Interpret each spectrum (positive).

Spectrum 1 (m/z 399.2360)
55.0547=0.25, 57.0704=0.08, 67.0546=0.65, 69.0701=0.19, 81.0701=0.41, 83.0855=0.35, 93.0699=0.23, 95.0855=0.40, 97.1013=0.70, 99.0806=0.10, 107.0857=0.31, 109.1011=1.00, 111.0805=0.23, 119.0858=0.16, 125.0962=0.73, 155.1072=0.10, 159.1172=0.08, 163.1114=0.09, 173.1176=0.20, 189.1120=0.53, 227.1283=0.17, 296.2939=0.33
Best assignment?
Small ions: 173.1176 C9H17O3+, 163.1114 C11H15O+, 159.1172 C12H15+, 125.0962 C8H13O+, 119.0858 C9H11+, 111.0805 C7H11O+, 109.1011 C8H13+, 107.0857 C8H11+, 99.0806 C6H11O+, 97.1013 C7H13+, 95.0855 C7H11+, 93.0699 C7H9+, 83.0855 C6H11+, 81.0701 C6H9+, 69.0701 C5H9+, 67.0546 C5H7+, 57.0704 C4H9+, 55.0547 C4H7+. Tentative formulas, best first: C21H35O7+ 0.35. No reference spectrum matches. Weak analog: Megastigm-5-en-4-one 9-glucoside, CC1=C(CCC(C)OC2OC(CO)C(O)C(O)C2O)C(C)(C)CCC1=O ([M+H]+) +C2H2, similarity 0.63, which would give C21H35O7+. RT 6.3 min.

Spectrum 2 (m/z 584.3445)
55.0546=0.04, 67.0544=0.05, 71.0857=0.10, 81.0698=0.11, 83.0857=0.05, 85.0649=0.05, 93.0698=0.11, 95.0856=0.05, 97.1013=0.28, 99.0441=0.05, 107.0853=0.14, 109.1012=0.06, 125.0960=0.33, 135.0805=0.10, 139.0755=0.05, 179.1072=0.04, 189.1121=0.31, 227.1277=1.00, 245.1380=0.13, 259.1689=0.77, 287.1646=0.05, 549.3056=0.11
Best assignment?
Likely formula C30H46O10 ([M+NH4]+, ion C30H50NO10+). (p = 0.77). RT 6.3 min.
Annotated peaks: 55.0546 C4H7+; 67.0544 C5H7+; 71.0857 C5H11+; 81.0698 C6H9+; 83.0857 C6H11+; 85.0649 C5H9O+; 93.0698 C7H9+; 95.0856 C7H11+; 97.1013 C7H13+; 99.0441 C5H7O2+; 107.0853 C8H11+; 109.1012 C8H13+; 125.0960 C8H13O+; 135.0805 C9H11O+; 139.0755 C8H11O2+; 179.1072 C11H15O2+; 189.1121 C9H17O4+; 227.1277 C12H19O4+; 245.1380 C12H21O5+; 259.1689 C17H23O2+; 287.1646 C18H23O3+; 549.3056 C30H45O9+ (H2O + NH3 lost)

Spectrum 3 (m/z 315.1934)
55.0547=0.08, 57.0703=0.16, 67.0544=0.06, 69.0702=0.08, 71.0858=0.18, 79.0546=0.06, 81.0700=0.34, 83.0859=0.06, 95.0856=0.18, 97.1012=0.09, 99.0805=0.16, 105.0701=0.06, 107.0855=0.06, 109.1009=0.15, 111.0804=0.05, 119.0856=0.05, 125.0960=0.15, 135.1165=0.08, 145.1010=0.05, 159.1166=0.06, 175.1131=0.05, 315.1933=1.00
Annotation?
Small ions: 159.1166 C12H15+, 145.1010 C11H13+, 135.1165 C10H15+, 125.0960 C8H13O+, 119.0856 C9H11+, 111.0804 C7H11O+, 109.1009 C8H13+, 107.0855 C8H11+, 105.0701 C8H9+, 99.0805 C6H11O+, 97.1012 C7H13+, 95.0856 C7H11+, 83.0859 C6H11+, 81.0700 C6H9+, 79.0546 C6H7+, 71.0858 C5H11+, 69.0702 C5H9+, 67.0544 C5H7+, 57.0703 C4H9+, 55.0547 C4H7+. Tentative formulas, best first: C18H28NaO3+ 0.10. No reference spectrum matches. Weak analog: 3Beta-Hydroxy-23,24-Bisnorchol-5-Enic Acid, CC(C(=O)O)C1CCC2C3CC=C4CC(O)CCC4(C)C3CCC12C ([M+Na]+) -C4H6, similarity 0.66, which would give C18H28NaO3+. RT 6.3 min.

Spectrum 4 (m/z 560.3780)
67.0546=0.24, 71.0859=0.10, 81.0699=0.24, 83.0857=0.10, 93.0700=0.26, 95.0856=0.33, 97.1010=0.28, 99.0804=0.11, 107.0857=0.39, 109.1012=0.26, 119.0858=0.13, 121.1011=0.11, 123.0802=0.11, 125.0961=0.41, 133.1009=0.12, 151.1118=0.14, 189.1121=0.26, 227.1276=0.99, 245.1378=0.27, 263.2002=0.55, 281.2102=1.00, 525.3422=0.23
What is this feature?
Mass differences fit H2O + NH3 to 525.3422. Tentative formulas, best first: C29H54NO9+ 0.75. Assuming C29H54NO9+: fragment formulas: 525.3422 C29H49O8+, 281.2102 C17H29O3+, 263.2002 C17H27O2+, 245.1378 C12H21O5+, 227.1276 C12H19O4+, 189.1121 C9H17O4+, 151.1118 C10H15O+, 133.1009 C10H13+, 125.0961 C8H13O+, 123.0802 C8H11O+, 119.0858 C9H11+, 109.1012 C8H13+, 107.0857 C8H11+, 99.0804 C6H11O+, 97.1010 C7H13+, 95.0856 C7H11+, 93.0700 C7H9+, 83.0857 C6H11+, 81.0699 C6H9+, 71.0859 C5H11+, 67.0546 C5H7+. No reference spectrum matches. RT 6.3 min.

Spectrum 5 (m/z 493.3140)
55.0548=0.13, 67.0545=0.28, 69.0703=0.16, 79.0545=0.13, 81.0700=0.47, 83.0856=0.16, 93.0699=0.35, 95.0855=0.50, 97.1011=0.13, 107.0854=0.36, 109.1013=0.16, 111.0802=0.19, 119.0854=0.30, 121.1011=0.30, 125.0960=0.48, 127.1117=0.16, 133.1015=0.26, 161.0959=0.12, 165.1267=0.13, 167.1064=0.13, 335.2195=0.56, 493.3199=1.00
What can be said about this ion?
Small ions: 133.1015 C10H13+, 127.1117 C8H15O+, 125.0960 C8H13O+, 119.0854 C9H11+, 111.0802 C7H11O+, 109.1013 C8H13+, 107.0854 C8H11+, 97.1011 C7H13+, 95.0855 C7H11+, 93.0699 C7H9+, 83.0856 C6H11+, 81.0700 C6H9+, 79.0545 C6H7+, 69.0703 C5H9+, 67.0545 C5H7+, 55.0548 C4H7+. Formula: undetermined. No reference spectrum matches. RT 6.3 min.

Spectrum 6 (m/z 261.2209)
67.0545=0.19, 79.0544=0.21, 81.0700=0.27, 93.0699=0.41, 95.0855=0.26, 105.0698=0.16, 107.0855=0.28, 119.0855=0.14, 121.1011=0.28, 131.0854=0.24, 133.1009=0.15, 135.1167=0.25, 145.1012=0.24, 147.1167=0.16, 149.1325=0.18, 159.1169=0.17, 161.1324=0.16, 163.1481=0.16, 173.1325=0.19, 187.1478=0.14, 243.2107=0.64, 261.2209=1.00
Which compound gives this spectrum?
A weak lead: FA 18:3, C18H30O2, [M+H-H2O]+. (p = 0.54). RT 6.3 min.
Annotated peaks: 67.0545 C5H7+; 79.0544 C6H7+; 81.0700 C6H9+; 93.0699 C7H9+; 95.0855 C7H11+; 105.0698 C8H9+; 107.0855 C8H11+; 119.0855 C9H11+; 131.0854 C10H11+; 133.1009 C10H13+; 135.1167 C10H15+; 145.1012 C11H13+; 147.1167 C11H15+; 149.1325 C11H17+; 159.1169 C12H15+; 161.1324 C12H17+; 163.1481 C12H19+ (C6H10O lost); 173.1325 C13H17+ (C5H12O lost); 187.1478 C14H19+ (C4H10O lost); 243.2107 C18H27+ (H2O lost); 261.2209 C18H29O+ precursor

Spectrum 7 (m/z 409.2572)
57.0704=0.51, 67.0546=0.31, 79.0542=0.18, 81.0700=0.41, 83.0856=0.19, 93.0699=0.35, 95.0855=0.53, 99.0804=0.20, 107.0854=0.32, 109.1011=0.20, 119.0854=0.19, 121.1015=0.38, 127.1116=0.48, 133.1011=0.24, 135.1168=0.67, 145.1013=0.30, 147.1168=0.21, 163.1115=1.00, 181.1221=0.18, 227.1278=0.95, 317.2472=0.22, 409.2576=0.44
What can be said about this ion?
Tentative formulas, best first: C23H37O6+ 0.81. Assuming C23H37O6+: fragment formulas: 317.2472 C21H33O2+, 227.1278 C12H19O4+, 181.1221 C11H17O2+, 163.1115 C11H15O+, 147.1168 C11H15+, 145.1013 C11H13+, 135.1168 C10H15+, 133.1011 C10H13+, 127.1116 C8H15O+, 119.0854 C9H11+, 109.1011 C8H13+, 107.0854 C8H11+, 99.0804 C6H11O+, 95.0855 C7H11+, 93.0699 C7H9+, 83.0856 C6H11+, 81.0700 C6H9+, 79.0542 C6H7+, 67.0546 C5H7+, 57.0704 C4H9+. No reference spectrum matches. RT 6.4 min.

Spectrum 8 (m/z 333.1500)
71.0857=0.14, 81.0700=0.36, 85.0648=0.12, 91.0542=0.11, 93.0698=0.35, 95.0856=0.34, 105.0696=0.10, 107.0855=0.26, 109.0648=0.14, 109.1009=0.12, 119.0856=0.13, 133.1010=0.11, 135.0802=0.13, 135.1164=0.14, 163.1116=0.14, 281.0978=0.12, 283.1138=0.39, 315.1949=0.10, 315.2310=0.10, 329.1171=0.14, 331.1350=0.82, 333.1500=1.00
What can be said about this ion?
Small ions: 163.1116 C11H15O+, 135.1164 C10H15+, 135.0802 C9H11O+, 133.1010 C10H13+, 119.0856 C9H11+, 109.1009 C8H13+, 109.0648 C7H9O+, 107.0855 C8H11+, 105.0696 C8H9+, 95.0856 C7H11+, 93.0698 C7H9+, 91.0542 C7H7+, 85.0648 C5H9O+, 81.0700 C6H9+, 71.0857 C5H11+. Formula: undetermined. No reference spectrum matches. RT 6.4 min.

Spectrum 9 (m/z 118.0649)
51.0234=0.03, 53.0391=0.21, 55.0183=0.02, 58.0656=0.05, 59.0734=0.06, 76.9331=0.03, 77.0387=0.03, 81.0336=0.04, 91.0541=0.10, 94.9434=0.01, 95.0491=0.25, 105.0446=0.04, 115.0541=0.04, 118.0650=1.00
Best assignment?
Best ion formula, uncertain: C8H8N+. RT 6.4 min.

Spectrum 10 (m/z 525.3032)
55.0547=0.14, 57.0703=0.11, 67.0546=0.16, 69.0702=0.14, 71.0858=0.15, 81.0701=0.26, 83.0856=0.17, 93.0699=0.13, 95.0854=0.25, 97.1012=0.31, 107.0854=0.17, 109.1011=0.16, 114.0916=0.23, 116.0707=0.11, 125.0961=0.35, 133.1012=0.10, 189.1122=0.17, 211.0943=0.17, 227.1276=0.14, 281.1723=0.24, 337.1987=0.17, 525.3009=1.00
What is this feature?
Small ions: 133.1012 C10H13+, 125.0961 C8H13O+, 116.0707 C5H10NO2+, 114.0916 C6H12NO+, 109.1011 C8H13+, 107.0854 C8H11+, 97.1012 C7H13+, 95.0854 C7H11+, 93.0699 C7H9+, 83.0856 C6H11+, 81.0701 C6H9+, 71.0858 C5H11+, 69.0702 C5H9+, 67.0546 C5H7+, 57.0703 C4H9+, 55.0547 C4H7+. Formula: undetermined. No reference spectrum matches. RT 6.4 min.

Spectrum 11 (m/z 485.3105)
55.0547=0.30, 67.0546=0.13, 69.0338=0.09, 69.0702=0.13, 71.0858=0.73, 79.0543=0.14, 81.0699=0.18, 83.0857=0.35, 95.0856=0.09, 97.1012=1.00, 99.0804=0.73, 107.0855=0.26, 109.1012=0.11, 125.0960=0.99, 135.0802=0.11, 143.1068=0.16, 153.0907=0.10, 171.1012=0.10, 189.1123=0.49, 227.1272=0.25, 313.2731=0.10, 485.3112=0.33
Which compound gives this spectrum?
Tentative formulas, best first: C26H45O8+ 0.87. Assuming C26H45O8+: fragments: 313.2731 C19H37O3+, 227.1272 C12H19O4+, 189.1123 C9H17O4+, 171.1012 C9H15O3+, 153.0907 C9H13O2+, 143.1068 C8H15O2+, 135.0802 C9H11O+, 125.0960 C8H13O+, 109.1012 C8H13+, 107.0855 C8H11+, 99.0804 C6H11O+, 97.1012 C7H13+, 95.0856 C7H11+, 83.0857 C6H11+, 81.0699 C6H9+, 79.0543 C6H7+, 71.0858 C5H11+, 69.0702 C5H9+, 69.0338 C4H5O+, 67.0546 C5H7+, 55.0547 C4H7+. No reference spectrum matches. RT 6.4 min.

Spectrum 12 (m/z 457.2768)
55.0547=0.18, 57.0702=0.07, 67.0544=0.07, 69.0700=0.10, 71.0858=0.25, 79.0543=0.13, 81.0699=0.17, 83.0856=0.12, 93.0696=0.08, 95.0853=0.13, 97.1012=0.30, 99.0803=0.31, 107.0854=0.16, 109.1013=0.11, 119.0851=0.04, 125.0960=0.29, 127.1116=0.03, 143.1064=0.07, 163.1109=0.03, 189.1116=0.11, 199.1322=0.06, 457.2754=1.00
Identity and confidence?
[M+Na]+ of C22H42O8; best candidate, uncertain: Bis[2-(2-butoxyethoxy)ethyl] hexandioate, CCCCOCCOCCOC(=O)CCCCC(=O)OCCOCCOCCCC. This ion alone may not settle the call. (p = 0.66). RT 6.4 min.
Annotated peaks: 55.0547 C4H7+; 57.0702 C4H9+; 67.0544 C5H7+; 69.0700 C5H9+; 71.0858 C5H11+; 79.0543 C6H7+; 81.0699 C6H9+; 83.0856 C6H11+; 93.0696 C7H9+; 95.0853 C7H11+; 97.1012 C7H13+; 99.0803 C6H11O+; 107.0854 C8H11+; 109.1013 C8H13+; 119.0851 C9H11+; 125.0960 C8H13O+; 127.1116 C8H15O+; 143.1064 C8H15O2+; 163.1109 C11H15O+; 189.1116 C9H17O4+; 199.1322 C11H19O3+; 457.2754 C22H42NaO8+ precursor

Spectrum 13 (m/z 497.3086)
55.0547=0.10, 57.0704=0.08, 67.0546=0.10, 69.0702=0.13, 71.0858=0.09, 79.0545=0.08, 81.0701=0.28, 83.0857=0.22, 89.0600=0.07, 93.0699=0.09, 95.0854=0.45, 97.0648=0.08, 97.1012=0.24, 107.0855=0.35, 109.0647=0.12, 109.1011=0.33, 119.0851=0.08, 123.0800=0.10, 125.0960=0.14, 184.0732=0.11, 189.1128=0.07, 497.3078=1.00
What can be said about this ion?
Small ions: 125.0960 C8H13O+, 123.0800 C8H11O+, 119.0851 C9H11+, 109.1011 C8H13+, 109.0647 C7H9O+, 107.0855 C8H11+, 97.1012 C7H13+, 97.0648 C6H9O+, 95.0854 C7H11+, 93.0699 C7H9+, 89.0600 C4H9O2+, 83.0857 C6H11+, 81.0701 C6H9+, 79.0545 C6H7+, 71.0858 C5H11+, 69.0702 C5H9+, 67.0546 C5H7+, 57.0704 C4H9+, 55.0547 C4H7+. Commonly read as 89.0600 (polyethylene glycol unit), though other structures fit. Formula: undetermined. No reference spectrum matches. RT 6.4 min.

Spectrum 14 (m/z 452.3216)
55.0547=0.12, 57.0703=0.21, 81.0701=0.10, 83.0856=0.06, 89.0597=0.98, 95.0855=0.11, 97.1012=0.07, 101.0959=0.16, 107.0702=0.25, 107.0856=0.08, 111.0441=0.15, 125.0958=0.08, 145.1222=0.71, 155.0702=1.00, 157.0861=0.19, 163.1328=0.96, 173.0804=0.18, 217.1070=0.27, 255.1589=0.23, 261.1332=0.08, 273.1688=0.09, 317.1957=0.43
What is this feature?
[M+NH4]+ of C22H42O8; best candidate, uncertain: Bis[2-(2-butoxyethoxy)ethyl] hexandioate, CCCCOCCOCCOC(=O)CCCCC(=O)OCCOCCOCCCC. (p = 0.70). RT 6.4 min.
Chance of each structure for C22H42O8 [M+NH4]+: Bis[2-(2-butoxyethoxy)ethyl] hexandioate, CCCCOCCOCCOC(=O)CCCCC(=O)OCCOCCOCCCC: 0.70; bis[2-(2-butoxyethoxy)ethyl] 2-propylpropanedioate, CCCCOCCOCCOC(=O)C(CCC)C(=O)OCCOCCOCCCC: 0.03; something else: 0.27
Annotated peaks: 55.0547 C4H7+; 57.0703 C4H9+; 81.0701 C6H9+; 83.0856 C6H11+; 89.0597 C4H9O2+; 95.0855 C7H11+; 97.1012 C7H13+; 101.0959 C6H13O+; 107.0702 C4H11O3+; 107.0856 C8H11+; 111.0441 C6H7O2+; 125.0958 C8H13O+; 145.1222 C8H17O2+; 155.0702 C8H11O3+; 157.0861 C8H13O3+; 163.1328 C8H19O3+; 173.0804 C8H13O4+; 217.1070 C10H17O5+

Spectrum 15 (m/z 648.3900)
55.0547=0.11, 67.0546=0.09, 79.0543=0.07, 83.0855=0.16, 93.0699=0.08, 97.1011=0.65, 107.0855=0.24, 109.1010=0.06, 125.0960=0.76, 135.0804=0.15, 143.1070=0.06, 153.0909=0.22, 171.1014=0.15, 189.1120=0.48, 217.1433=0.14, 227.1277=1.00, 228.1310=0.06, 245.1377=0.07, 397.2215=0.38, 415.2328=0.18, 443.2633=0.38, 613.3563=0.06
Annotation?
Small ions: 171.1014 C9H15O3+, 143.1070 C8H15O2+, 135.0804 C9H11O+, 125.0960 C8H13O+, 109.1010 C8H13+, 107.0855 C8H11+, 97.1011 C7H13+, 93.0699 C7H9+, 83.0855 C6H11+, 79.0543 C6H7+, 67.0546 C5H7+, 55.0547 C4H7+. Formula: undetermined. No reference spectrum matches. RT 6.4 min.

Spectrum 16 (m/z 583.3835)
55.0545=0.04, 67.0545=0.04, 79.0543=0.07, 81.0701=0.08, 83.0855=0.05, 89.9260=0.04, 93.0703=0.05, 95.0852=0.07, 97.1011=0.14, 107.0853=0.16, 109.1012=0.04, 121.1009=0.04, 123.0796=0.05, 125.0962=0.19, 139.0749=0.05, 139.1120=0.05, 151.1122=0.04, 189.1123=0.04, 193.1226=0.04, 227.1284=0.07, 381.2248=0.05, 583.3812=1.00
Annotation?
Small ions: 151.1122 C10H15O+, 139.1120 C9H15O+, 125.0962 C8H13O+, 109.1012 C8H13+, 107.0853 C8H11+, 97.1011 C7H13+, 95.0852 C7H11+, 93.0703 C7H9+, 83.0855 C6H11+, 81.0701 C6H9+, 79.0543 C6H7+, 67.0545 C5H7+, 55.0545 C4H7+. Formula: undetermined. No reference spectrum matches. RT 6.4 min.

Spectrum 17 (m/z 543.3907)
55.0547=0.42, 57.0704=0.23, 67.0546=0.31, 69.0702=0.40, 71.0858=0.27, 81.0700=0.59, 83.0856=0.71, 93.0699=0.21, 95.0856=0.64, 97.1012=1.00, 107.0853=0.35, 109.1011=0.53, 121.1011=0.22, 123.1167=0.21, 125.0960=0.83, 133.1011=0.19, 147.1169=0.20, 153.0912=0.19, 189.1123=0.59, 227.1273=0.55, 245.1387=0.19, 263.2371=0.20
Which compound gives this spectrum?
Best ion formula, uncertain: C30H55O8+. (p = 0.56). RT 6.4 min.
Annotated peaks: 55.0547 C4H7+; 57.0704 C4H9+; 67.0546 C5H7+; 69.0702 C5H9+; 71.0858 C5H11+; 81.0700 C6H9+; 83.0856 C6H11+; 93.0699 C7H9+; 95.0856 C7H11+; 97.1012 C7H13+; 107.0853 C8H11+; 109.1011 C8H13+; 123.1167 C9H15+; 125.0960 C8H13O+; 133.1011 C10H13+; 147.1169 C11H15+; 153.0912 C9H13O2+; 189.1123 C9H17O4+; 227.1273 C12H19O4+; 245.1387 C12H21O5+; 263.2371 C18H31O+

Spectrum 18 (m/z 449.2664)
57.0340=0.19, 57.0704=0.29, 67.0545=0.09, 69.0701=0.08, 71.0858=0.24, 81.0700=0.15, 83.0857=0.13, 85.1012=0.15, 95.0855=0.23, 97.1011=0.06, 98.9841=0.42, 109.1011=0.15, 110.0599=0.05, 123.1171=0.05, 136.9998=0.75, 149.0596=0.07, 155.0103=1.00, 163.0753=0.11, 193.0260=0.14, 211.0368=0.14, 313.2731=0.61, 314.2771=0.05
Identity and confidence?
Small ions: 123.1171 C9H15+, 109.1011 C8H13+, 97.1011 C7H13+, 95.0855 C7H11+, 85.1012 C6H13+, 83.0857 C6H11+, 81.0700 C6H9+, 71.0858 C5H11+, 69.0701 C5H9+, 67.0545 C5H7+, 57.0704 C4H9+, 57.0340 C3H5O+. Tentative formulas, best first: C22H42O7P+ 0.13. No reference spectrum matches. RT 6.4 min.

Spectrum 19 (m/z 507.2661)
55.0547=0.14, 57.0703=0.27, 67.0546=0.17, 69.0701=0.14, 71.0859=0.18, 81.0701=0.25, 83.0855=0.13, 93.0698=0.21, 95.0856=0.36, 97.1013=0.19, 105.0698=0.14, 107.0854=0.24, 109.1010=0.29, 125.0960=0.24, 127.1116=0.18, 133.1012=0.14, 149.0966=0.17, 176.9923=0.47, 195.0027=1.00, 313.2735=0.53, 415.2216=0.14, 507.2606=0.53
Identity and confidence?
Small ions: 149.0966 C10H13O+, 133.1012 C10H13+, 127.1116 C8H15O+, 125.0960 C8H13O+, 109.1010 C8H13+, 107.0854 C8H11+, 105.0698 C8H9+, 97.1013 C7H13+, 95.0856 C7H11+, 93.0698 C7H9+, 83.0855 C6H11+, 81.0701 C6H9+, 71.0859 C5H11+, 69.0701 C5H9+, 67.0546 C5H7+, 57.0703 C4H9+, 55.0547 C4H7+. Formula: undetermined. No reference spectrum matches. RT 6.5 min.

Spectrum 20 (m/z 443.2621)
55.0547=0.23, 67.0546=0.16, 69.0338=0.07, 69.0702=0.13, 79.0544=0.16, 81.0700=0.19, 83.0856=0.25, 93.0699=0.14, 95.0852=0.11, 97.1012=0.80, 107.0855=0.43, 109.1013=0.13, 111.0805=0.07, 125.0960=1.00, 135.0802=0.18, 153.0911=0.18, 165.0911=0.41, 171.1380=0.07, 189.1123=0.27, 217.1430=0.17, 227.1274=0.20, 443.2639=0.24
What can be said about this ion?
Best ion formula, uncertain: C23H39O8+. (p = 0.78). RT 6.5 min.
Annotated peaks: 55.0547 C4H7+; 67.0546 C5H7+; 69.0338 C4H5O+; 69.0702 C5H9+; 79.0544 C6H7+; 81.0700 C6H9+; 83.0856 C6H11+; 93.0699 C7H9+; 95.0852 C7H11+; 97.1012 C7H13+; 107.0855 C8H11+; 109.1013 C8H13+; 111.0805 C7H11O+; 125.0960 C8H13O+; 135.0802 C9H11O+; 153.0911 C9H13O2+; 165.0911 C10H13O2+; 171.1380 C10H19O2+; 189.1123 C9H17O4+; 217.1430 C11H21O4+; 227.1274 C12H19O4+; 443.2639 C23H39O8+ precursor

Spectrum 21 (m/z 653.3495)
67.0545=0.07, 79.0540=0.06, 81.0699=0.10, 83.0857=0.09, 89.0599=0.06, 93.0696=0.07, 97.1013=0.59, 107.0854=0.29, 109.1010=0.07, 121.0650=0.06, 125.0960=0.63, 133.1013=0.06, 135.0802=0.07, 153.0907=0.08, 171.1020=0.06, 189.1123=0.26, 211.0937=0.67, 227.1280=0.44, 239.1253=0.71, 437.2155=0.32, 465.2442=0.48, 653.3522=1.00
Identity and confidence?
Best ion formula, uncertain: C32H54NaO12+. (p = 0.72). RT 6.5 min.
Chance of each structure for C32H54O12 [M+Na]+: CCOC(=O)CCCCCCCC(=O)OCC(COC(=O)CCCCCCCC(=O)O)OC(=O)CCCCCCCC(=O)O (in silico): 0.11; something else: 0.89
Annotated peaks: 67.0545 C5H7+; 79.0540 C6H7+; 81.0699 C6H9+; 83.0857 C6H11+; 89.0599 C4H9O2+; 93.0696 C7H9+; 97.1013 C7H13+; 107.0854 C8H11+; 109.1010 C8H13+; 121.0650 C8H9O+; 125.0960 C8H13O+; 133.1013 C10H13+; 135.0802 C9H11O+; 153.0907 C9H13O2+; 171.1020 C9H15O3+; 189.1123 C9H17O4+; 211.0937 C9H16NaO4+; 227.1280 C12H19O4+; 239.1253 C11H20NaO4+; 465.2442 C23H38NaO8+; 653.3522 C32H54NaO12+ precursor

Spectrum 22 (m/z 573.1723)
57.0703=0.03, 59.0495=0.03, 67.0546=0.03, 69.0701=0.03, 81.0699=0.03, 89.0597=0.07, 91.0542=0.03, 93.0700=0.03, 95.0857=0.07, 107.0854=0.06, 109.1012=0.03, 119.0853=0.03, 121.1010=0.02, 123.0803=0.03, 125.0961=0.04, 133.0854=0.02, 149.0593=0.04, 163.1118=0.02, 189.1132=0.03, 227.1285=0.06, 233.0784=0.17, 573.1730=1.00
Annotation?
Likely formula C30H30O10 ([M+Na]+, ion C30H30NaO10+). This scan alone may not settle the call. (p = 0.75). RT 6.5 min.
Chance of each structure for C30H30O10 [M+Na]+: O=C(OCCOCCOC(=O)c1ccccc1C(=O)OCCOCCOC(=O)c1ccccc1)c1ccccc1 (in silico): 0.16; something else: 0.84
Annotated peaks: 57.0703 C4H9+; 59.0495 C3H7O+; 67.0546 C5H7+; 69.0701 C5H9+; 81.0699 C6H9+; 89.0597 C4H9O2+; 91.0542 C7H7+; 93.0700 C7H9+; 95.0857 C7H11+; 107.0854 C8H11+; 109.1012 C8H13+; 119.0853 C9H11+; 123.0803 C8H11O+; 125.0961 C8H13O+; 133.0854 C6H13O3+; 149.0593 C9H9O2+; 163.1118 C11H15O+; 227.1285 C12H19O4+; 233.0784 C11H14NaO4+; 573.1730 C30H30NaO10+ precursor

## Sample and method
Organism or sample type: Homo sapiens
Acquired on: Q Exactive
Time: visit 2
Treatment: baseline (normal sleep)
Method: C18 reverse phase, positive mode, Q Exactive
Material: stool
Extract: ethanol-water (9:1)
Project: ONR Primary - Stool
